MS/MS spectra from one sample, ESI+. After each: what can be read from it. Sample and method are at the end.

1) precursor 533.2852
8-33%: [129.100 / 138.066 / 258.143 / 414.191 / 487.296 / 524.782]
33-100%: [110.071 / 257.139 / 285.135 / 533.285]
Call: Unassigned. Eluted at 301 s.

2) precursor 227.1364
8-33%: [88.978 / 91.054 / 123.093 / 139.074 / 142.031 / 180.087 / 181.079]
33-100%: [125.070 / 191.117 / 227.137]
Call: Unassigned. Eluted at 305 s.

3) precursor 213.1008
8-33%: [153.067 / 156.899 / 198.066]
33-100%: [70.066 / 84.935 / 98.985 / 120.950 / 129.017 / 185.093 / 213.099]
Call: Small ions: 70.066 C4H8N+. Commonly read as 70.066 (proline immonium), though other structures fit. Eluted at 299 s.

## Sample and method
Organism: Homo sapiens
Instrument: 6545 Q-TOF LC/MS
Method: reversed-phase LC
Dose: 5 uL injection
Dataset: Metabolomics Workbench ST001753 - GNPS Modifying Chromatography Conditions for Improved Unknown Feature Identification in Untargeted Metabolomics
